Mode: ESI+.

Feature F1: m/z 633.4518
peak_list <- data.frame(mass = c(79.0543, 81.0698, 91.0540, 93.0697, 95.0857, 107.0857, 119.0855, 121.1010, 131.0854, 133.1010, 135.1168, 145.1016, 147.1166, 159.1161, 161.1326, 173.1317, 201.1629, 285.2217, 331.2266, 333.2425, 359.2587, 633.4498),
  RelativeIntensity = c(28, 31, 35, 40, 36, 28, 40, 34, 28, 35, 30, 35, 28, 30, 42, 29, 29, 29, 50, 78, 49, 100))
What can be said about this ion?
Best ion formula, uncertain: C41H61O5+. Elutes at 17.5 min.
Peak assignments: 79.0543 C6H7+; 81.0698 C6H9+; 91.0540 C7H7+; 93.0697 C7H9+; 95.0857 C7H11+; 107.0857 C8H11+; 119.0855 C9H11+; 121.1010 C9H13+; 131.0854 C10H11+; 133.1010 C10H13+; 135.1168 C10H15+; 145.1016 C11H13+; 147.1166 C11H15+; 159.1161 C12H15+; 161.1326 C12H17+; 173.1317 C13H17+; 201.1629 C15H21+; 285.2217 C20H29O+; 331.2266 C21H31O3+; 333.2425 C21H33O3+; 359.2587 C23H35O3+; 633.4498 C41H61O5+ precursor

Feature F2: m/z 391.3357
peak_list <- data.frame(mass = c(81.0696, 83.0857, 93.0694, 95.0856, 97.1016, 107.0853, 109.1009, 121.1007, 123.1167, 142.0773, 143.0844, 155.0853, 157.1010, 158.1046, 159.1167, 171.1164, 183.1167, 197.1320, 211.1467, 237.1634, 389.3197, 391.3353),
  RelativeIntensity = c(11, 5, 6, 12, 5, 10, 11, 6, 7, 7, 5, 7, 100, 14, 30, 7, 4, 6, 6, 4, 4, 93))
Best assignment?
Best ion formula, uncertain: C29H43+. Another ion of the same compound would help confirm this. Elutes at 17.9 min.
Peak assignments: 81.0696 C6H9+; 83.0857 C6H11+; 93.0694 C7H9+; 95.0856 C7H11+; 97.1016 C7H13+; 107.0853 C8H11+; 109.1009 C8H13+; 121.1007 C9H13+; 123.1167 C9H15+; 155.0853 C12H11+; 157.1010 C12H13+; 159.1167 C12H15+; 171.1164 C13H15+; 183.1167 C14H15+; 197.1320 C15H17+; 391.3353 C29H43+ precursor

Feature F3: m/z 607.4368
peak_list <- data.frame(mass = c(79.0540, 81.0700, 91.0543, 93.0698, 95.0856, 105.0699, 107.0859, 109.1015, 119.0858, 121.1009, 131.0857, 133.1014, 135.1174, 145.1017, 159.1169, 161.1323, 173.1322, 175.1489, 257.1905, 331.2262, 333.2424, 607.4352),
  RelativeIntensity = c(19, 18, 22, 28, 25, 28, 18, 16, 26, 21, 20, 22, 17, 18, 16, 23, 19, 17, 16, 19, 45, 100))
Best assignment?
Best ion formula, uncertain: C39H59O5+. Elutes at 18.2 min.
Peak assignments: 79.0540 C6H7+; 81.0700 C6H9+; 91.0543 C7H7+; 93.0698 C7H9+; 95.0856 C7H11+; 105.0699 C8H9+; 107.0859 C8H11+; 109.1015 C8H13+; 119.0858 C9H11+; 121.1009 C9H13+; 131.0857 C10H11+; 133.1014 C10H13+; 135.1174 C10H15+; 145.1017 C11H13+; 159.1169 C12H15+; 161.1323 C12H17+; 173.1322 C13H17+; 175.1489 C13H19+; 257.1905 C18H25O+; 331.2262 C21H31O3+; 333.2424 C21H33O3+; 607.4352 C39H59O5+ precursor

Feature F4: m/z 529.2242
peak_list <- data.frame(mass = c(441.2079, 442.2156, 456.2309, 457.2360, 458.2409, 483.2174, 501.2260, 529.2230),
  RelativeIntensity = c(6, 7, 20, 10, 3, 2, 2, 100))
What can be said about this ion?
Tentatively Cc1cc(C)c(-c2c3nc(cc4nc(cc5[nH]c(c6c7[nH]c2cc7C(=O)OC6=O)CC5(C)C)C=C4)C=C3)c(C)c1 or a related isomer (C33H28N4O3, [M+H]+). Elutes at 18.3 min.
Peak assignments: 441.2079 C30H25N4+; 442.2156 C32H28NO+; 456.2309 C31H28N4+•; 483.2174 C32H27N4O+; 529.2230 C33H29N4O3+ precursor
Chance of each structure for C33H28N4O3 [M+H]+: 0.30 Cc1cc(C)c(-c2c3nc(cc4nc(cc5[nH]c(c6c7[nH]c2cc7C(=O)OC6=O)CC5(C)C)C=C4)C=C3)c(C)c1; 0.03 C=CC1=C(C)C2=NC1=CC1=NC(=CC3=NC4=C(C(=O)OC(=O)C4=C3C)C3=NC(=C2)C(C)=C3C=CC)C(CC)=C1C (in silico); 0.67 none of these

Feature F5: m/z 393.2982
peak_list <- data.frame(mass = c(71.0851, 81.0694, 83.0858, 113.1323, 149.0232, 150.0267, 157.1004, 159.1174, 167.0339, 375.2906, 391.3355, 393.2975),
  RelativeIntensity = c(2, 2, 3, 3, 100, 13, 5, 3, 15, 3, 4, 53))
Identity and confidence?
Ion C22H42NaO4+, likely [M+Na]+ of C22H42O4; structure open. Elutes at 18.6 min.

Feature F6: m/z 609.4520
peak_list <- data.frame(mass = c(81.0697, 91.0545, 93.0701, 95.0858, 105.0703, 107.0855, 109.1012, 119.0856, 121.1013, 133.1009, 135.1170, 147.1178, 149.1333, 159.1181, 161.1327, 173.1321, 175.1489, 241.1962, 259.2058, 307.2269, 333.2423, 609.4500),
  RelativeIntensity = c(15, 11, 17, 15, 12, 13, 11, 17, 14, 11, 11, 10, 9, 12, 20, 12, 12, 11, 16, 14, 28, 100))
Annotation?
Best ion formula, uncertain: C39H61O5+. Elutes at 18.6 min.
Peak assignments: 81.0697 C6H9+; 91.0545 C7H7+; 93.0701 C7H9+; 95.0858 C7H11+; 105.0703 C8H9+; 107.0855 C8H11+; 109.1012 C8H13+; 119.0856 C9H11+; 121.1013 C9H13+; 133.1009 C10H13+; 135.1170 C10H15+; 149.1333 C11H17+; 161.1327 C12H17+; 173.1321 C13H17+; 175.1489 C13H19+; 259.2058 C18H27O+; 307.2269 C19H31O3+; 333.2423 C21H33O3+; 609.4500 C39H61O5+ precursor

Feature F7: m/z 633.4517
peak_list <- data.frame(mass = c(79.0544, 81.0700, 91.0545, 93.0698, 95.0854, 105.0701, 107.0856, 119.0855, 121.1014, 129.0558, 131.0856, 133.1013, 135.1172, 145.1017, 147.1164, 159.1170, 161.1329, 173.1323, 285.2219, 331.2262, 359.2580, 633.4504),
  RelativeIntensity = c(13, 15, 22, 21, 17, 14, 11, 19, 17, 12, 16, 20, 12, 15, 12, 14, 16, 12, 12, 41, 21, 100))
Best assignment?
Best ion formula, uncertain: C41H61O5+. Elutes at 18.6 min.
Peak assignments: 79.0544 C6H7+; 81.0700 C6H9+; 91.0545 C7H7+; 93.0698 C7H9+; 95.0854 C7H11+; 105.0701 C8H9+; 107.0856 C8H11+; 119.0855 C9H11+; 121.1014 C9H13+; 131.0856 C10H11+; 133.1013 C10H13+; 135.1172 C10H15+; 145.1017 C11H13+; 147.1164 C11H15+; 159.1170 C12H15+; 161.1329 C12H17+; 173.1323 C13H17+; 285.2219 C20H29O+; 331.2262 C21H31O3+; 359.2580 C23H35O3+; 633.4504 C41H61O5+ precursor

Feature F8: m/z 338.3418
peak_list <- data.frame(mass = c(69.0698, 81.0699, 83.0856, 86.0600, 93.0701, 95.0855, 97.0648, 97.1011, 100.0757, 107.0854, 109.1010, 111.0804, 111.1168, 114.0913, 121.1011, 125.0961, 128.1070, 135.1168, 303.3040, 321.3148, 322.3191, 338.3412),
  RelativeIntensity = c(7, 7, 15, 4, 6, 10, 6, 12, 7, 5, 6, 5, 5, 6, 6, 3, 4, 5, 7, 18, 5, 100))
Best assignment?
Ion C22H44NO+, likely [M+H]+ of C22H43NO; structure open. Class: Fatty Acyls. Elutes at 18.7 min.
Peak assignments: 69.0698 C5H9+; 81.0699 C6H9+; 83.0856 C6H11+; 86.0600 C4H8NO+; 93.0701 C7H9+; 95.0855 C7H11+; 97.0648 C6H9O+; 97.1011 C7H13+; 100.0757 C5H10NO+; 107.0854 C8H11+; 109.1010 C8H13+; 111.0804 C7H11O+; 111.1168 C8H15+; 114.0913 C6H12NO+; 121.1011 C9H13+; 125.0961 C8H13O+; 128.1070 C7H14NO+; 135.1168 C10H15+; 303.3040 C22H39+; 321.3148 C22H41O+; 338.3412 C22H44NO+ precursor

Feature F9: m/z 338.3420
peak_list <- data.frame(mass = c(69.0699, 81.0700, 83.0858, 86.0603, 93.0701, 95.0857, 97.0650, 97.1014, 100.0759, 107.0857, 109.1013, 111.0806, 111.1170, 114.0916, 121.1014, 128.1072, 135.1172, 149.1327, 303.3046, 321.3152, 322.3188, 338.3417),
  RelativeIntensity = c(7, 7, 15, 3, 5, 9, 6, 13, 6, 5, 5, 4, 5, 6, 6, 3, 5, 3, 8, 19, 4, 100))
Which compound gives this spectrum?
Ion C22H44NO+, likely [M+H]+ of C22H43NO; structure open. Elutes at 19.1 min.
Peak assignments: 69.0699 C5H9+; 81.0700 C6H9+; 83.0858 C6H11+; 86.0603 C4H8NO+; 93.0701 C7H9+; 95.0857 C7H11+; 97.0650 C6H9O+; 97.1014 C7H13+; 100.0759 C5H10NO+; 107.0857 C8H11+; 109.1013 C8H13+; 111.0806 C7H11O+; 111.1170 C8H15+; 114.0916 C6H12NO+; 121.1014 C9H13+; 128.1072 C7H14NO+; 135.1172 C10H15+; 149.1327 C11H17+; 303.3046 C22H39+; 321.3152 C22H41O+; 338.3417 C22H44NO+ precursor

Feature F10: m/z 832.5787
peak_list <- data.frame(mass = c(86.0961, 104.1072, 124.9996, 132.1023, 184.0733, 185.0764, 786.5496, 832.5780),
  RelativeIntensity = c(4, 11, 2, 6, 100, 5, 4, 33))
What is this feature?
Low-mass fragments fit 132.1023 C6H14NO2+, 104.1072 C5H14NO+. No confident formula. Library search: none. Elutes at 19.3 min.

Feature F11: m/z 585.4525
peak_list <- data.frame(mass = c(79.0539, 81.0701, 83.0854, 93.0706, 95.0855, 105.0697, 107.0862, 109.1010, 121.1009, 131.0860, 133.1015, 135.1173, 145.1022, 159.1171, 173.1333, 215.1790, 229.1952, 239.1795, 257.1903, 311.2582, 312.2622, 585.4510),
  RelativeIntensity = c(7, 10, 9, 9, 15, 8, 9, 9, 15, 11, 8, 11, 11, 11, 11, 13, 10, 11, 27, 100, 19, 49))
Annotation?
Best ion formula, uncertain: C37H61O5+. Elutes at 19.4 min.
Peak assignments: 79.0539 C6H7+; 81.0701 C6H9+; 83.0854 C6H11+; 93.0706 C7H9+; 95.0855 C7H11+; 105.0697 C8H9+; 107.0862 C8H11+; 109.1010 C8H13+; 121.1009 C9H13+; 131.0860 C10H11+; 133.1015 C10H13+; 135.1173 C10H15+; 159.1171 C12H15+; 173.1333 C13H17+; 215.1790 C16H23+; 229.1952 C17H25+; 239.1795 C18H23+; 257.1903 C18H25O+; 311.2582 C19H35O3+; 585.4510 C37H61O5+ precursor

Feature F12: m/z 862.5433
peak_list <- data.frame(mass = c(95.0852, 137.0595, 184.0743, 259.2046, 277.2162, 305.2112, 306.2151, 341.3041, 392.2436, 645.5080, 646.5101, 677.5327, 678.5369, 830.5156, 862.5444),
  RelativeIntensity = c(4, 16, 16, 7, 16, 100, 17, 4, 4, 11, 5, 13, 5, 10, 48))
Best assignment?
Best ion formula, uncertain: C44H81NO13P+. Elutes at 19.4 min.
Peak assignments: 137.0595 C8H9O2+; 259.2046 C18H27O+; 277.2162 C18H29O2+; 305.2112 C19H29O3+; 645.5080 C40H69O6+; 677.5327 C41H73O7+; 830.5156 C43H77NO12P+; 862.5444 C44H81NO13P+ precursor

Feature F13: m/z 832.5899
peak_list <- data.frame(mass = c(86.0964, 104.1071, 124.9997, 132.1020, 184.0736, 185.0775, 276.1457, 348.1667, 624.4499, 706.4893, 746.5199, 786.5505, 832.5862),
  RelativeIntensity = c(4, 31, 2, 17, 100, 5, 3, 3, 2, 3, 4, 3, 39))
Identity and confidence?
Low-mass fragments fit 132.1020 C6H14NO2+, 104.1071 C5H14NO+. No confident formula. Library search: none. Elutes at 19.5 min.

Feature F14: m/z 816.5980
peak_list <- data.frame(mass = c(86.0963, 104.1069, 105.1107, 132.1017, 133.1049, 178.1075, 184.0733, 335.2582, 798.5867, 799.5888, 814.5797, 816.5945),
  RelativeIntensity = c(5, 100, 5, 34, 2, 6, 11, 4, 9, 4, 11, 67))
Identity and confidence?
Low-mass fragments fit 132.1017 C6H14NO2+, 104.1069 C5H14NO+. No confident formula. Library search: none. Elutes at 19.7 min.

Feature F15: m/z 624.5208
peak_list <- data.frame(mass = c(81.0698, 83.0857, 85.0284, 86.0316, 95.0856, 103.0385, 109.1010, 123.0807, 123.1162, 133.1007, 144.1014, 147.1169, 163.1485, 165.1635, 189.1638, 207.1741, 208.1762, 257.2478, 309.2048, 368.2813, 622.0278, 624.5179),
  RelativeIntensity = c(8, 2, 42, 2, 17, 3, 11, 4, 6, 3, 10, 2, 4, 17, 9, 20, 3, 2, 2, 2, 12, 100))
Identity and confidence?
Tentative formulas, best first: C37H70NO6+ (85% of fragment height). If C37H70NO6+: fragment formulas: 309.2048 C18H29O4+, 257.2478 C16H33O2+, 207.1741 C14H23O+, 189.1638 C14H21+, 165.1635 C12H21+, 163.1485 C12H19+, 147.1169 C11H15+, 133.1007 C10H13+, 123.1162 C9H15+, 123.0807 C8H11O+, 109.1010 C8H13+, 103.0385 C4H7O3+, 95.0856 C7H11+, 85.0284 C4H5O2+, 83.0857 C6H11+, 81.0698 C6H9+. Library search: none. Elutes at 19.8 min.

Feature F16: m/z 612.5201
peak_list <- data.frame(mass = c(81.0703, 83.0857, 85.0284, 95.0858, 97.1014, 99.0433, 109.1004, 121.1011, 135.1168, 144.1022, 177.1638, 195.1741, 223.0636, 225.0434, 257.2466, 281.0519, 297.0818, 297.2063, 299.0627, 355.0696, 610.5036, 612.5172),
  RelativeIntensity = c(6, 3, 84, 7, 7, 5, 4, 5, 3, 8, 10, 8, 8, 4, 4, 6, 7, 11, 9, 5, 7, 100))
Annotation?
Tentative formulas, best first: C36H70NO6+ (66% of fragment height). If C36H70NO6+: fragment formulas: 297.2063 C17H29O4+, 257.2466 C16H33O2+, 195.1741 C13H23O+, 177.1638 C13H21+, 121.1011 C9H13+, 109.1004 C8H13+, 99.0433 C5H7O2+, 97.1014 C7H13+, 95.0858 C7H11+, 85.0284 C4H5O2+, 83.0857 C6H11+, 81.0703 C6H9+. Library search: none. Elutes at 19.8 min.

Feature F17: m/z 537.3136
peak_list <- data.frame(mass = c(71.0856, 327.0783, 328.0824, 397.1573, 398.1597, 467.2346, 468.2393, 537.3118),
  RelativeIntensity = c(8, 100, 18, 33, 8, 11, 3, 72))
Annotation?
Ion C33H46O4P+, likely [M+H]+ of C33H45O4P; structure open. Elutes at 20.0 min.
Peak assignments: 71.0856 C5H11+; 327.0783 C18H16O4P+; 397.1573 C23H26O4P+; 467.2346 C28H36O4P+; 537.3118 C33H46O4P+ precursor
Chance of each structure for C33H45O4P [M+H]+: 0.42 tris[4-(2-methylbutan-2-yl)phenyl] phosphate, CCC(C)(C)c1ccc(OP(=O)(Oc2ccc(C(C)(C)CC)cc2)Oc2ccc(C(C)(C)CC)cc2)cc1; 0.10 tris[2-(2-methylbutan-2-yl)phenyl] phosphate, CCC(C)(C)c1ccccc1OP(=O)(Oc1ccccc1C(C)(C)CC)Oc1ccccc1C(C)(C)CC; 0.48 none of these

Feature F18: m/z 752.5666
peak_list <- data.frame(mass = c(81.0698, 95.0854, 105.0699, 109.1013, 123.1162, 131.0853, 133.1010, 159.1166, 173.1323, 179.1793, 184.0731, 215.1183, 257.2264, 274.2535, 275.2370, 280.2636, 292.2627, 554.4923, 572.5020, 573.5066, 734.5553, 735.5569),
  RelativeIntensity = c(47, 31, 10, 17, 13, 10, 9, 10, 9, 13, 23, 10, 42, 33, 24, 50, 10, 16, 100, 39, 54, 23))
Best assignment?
Tentatively the lipid HexCer 37:4;O3 (C43H77NO9, [M+H]+). Elutes at 20.0 min.
Peak assignments: 81.0698 C6H9+; 95.0854 C7H11+; 105.0699 C8H9+; 109.1013 C8H13+; 123.1162 C9H15+; 131.0853 C10H11+; 133.1010 C10H13+; 159.1166 C12H15+; 173.1323 C13H17+; 179.1793 C13H23+; 184.0731 C9H12O4+•; 257.2264 C19H29+; 274.2535 C19H32N+; 275.2370 C19H31O+; 280.2636 C18H34NO+; 292.2627 C19H34NO+; 554.4923 C37H64NO2+; 572.5020 C37H66NO3+; 734.5553 C43H76NO8+

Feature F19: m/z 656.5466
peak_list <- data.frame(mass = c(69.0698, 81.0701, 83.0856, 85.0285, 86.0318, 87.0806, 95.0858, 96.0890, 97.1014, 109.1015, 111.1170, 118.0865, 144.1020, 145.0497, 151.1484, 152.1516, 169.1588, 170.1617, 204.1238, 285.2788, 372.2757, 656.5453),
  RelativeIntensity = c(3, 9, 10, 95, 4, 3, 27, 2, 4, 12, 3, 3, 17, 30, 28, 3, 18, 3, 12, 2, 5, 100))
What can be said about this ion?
Low-mass fragments fit 169.1588 C11H21O+, 151.1484 C11H19+, 145.0497 C6H9O4+, 144.1020 C7H14NO2+, 109.1015 C8H13+, 95.0858 C7H11+, 85.0285 C4H5O2+, 83.0856 C6H11+, 81.0701 C6H9+. No confident formula. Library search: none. Elutes at 20.0 min.

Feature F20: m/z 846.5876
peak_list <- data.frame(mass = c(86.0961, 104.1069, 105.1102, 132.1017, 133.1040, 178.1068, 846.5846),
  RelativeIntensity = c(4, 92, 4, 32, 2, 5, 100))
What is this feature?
Best ion formula, uncertain: C52H80NO8+. Elutes at 20.1 min.
Peak assignments: 104.1069 C5H14NO+; 132.1017 C6H14NO2+; 178.1068 C7H16NO4+; 846.5846 C52H80NO8+ precursor

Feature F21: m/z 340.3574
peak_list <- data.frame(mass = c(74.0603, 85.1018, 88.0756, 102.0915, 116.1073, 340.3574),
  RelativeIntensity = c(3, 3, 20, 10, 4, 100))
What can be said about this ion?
Tentatively Docosanamide, CCCCCCCCCCCCCCCCCCCCCC(N)=O or a related isomer (C22H45NO, [M+H]+). Elutes at 20.1 min.
Peak assignments: 74.0603 C3H8NO+; 85.1018 C6H13+; 88.0756 C4H10NO+; 102.0915 C5H12NO+; 116.1073 C6H14NO+; 340.3574 C22H46NO+ precursor
Chance of each structure for C22H45NO [M+H]+: 0.69 Docosanamide, CCCCCCCCCCCCCCCCCCCCCC(N)=O; 0.03 amylamine-C17:0, CCCCCCCCCCCCCCCCC(=O)NCCCCC; 0.28 none of these

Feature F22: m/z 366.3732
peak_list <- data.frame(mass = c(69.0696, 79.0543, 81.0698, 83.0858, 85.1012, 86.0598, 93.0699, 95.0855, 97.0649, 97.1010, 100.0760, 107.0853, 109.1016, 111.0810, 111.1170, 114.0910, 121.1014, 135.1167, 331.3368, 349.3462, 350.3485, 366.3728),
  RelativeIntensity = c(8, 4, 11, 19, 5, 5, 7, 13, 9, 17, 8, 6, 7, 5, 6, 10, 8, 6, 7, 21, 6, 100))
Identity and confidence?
Ion C24H48NO+, likely [M+H]+ of C24H47NO; structure open. Elutes at 20.1 min.
Peak assignments: 69.0696 C5H9+; 79.0543 C6H7+; 81.0698 C6H9+; 83.0858 C6H11+; 85.1012 C6H13+; 86.0598 C4H8NO+; 93.0699 C7H9+; 95.0855 C7H11+; 97.0649 C6H9O+; 97.1010 C7H13+; 100.0760 C5H10NO+; 107.0853 C8H11+; 109.1016 C8H13+; 111.0810 C7H11O+; 111.1170 C8H15+; 114.0910 C6H12NO+; 121.1014 C9H13+; 135.1167 C10H15+; 331.3368 C24H43+; 349.3462 C24H45O+; 366.3728 C24H48NO+ precursor

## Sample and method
Species: Orbicella faveolata
Mass spectrometer: impact II
Preparation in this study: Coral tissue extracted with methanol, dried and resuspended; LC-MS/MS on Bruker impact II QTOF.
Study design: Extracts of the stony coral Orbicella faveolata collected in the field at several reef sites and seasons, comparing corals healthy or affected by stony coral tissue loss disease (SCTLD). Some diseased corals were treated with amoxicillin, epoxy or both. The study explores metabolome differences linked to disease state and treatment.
Run details: setting: Sand; material: coral tissue extract; time: Winter; health: healthy (SCTLD absent); treatment: placebo
Dataset: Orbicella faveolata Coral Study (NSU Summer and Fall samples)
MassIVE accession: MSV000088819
